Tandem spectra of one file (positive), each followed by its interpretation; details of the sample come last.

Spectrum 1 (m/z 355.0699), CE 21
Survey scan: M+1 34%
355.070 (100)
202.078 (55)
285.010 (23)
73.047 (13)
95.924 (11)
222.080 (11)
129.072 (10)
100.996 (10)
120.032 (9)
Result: Likely siloxane background ion. This scan alone may not settle the call. Confidence 0.93. Elutes at 1455 s.

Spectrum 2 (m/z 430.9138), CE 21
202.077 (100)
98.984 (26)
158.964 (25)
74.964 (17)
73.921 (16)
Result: Likely inorganic or metal-containing ion. Confidence 0.65. The spectrum may be mixed. Elutes at 1456 s.

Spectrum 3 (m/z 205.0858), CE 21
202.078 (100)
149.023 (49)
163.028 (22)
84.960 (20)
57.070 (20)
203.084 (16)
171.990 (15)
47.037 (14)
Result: Ion formula probably C12H13O3+. Elutes at 1456 s.

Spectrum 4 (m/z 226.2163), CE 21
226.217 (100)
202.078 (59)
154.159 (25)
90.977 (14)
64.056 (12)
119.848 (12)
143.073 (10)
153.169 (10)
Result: Ion formula probably C14H28NO+. This scan alone may not settle the call. The spectrum may be mixed. Elutes at 1457 s.

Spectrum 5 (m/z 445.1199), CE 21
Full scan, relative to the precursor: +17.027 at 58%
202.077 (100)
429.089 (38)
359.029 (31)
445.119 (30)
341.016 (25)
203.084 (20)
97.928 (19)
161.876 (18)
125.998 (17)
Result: Likely siloxane background ion. This scan alone may not settle the call. Confidence 0.93. Elutes at 1457 s.

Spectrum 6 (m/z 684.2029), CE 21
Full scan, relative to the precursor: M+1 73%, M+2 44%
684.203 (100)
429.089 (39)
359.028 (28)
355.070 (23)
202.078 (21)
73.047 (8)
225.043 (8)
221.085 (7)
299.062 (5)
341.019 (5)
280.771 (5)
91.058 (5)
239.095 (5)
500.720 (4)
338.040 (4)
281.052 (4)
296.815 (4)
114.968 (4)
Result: Likely siloxane background ion. Confidence 0.95. Elutes at 1457 s.

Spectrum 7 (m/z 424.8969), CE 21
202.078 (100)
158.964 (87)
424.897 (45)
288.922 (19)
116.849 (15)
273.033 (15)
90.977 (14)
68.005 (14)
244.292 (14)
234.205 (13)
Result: Likely inorganic or metal-containing ion. This scan alone may not settle the call. Confidence 0.78. Elutes at 1457 s.

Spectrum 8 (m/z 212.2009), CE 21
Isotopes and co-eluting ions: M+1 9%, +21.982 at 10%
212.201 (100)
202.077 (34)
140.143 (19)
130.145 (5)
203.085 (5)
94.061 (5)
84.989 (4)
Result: Ion formula probably C13H26NO+. Elutes at 1457 s.

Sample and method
Species: Homo sapiens; human cytomegalovirus
Instrument: Thermo Orbitrap Exploris 240
Sample metadata: strain: primary human foreskin fibroblasts (HFF); material: cultured primary fibroblast cells; treatment: HCMV infection with vehicle (water); time: 72 hours post infection; method: positive mode, reversed phase C18; chromatography: Reversed phase; Phenomenex Kinetex C18 (100 x 2.1mm,2.6um)
Data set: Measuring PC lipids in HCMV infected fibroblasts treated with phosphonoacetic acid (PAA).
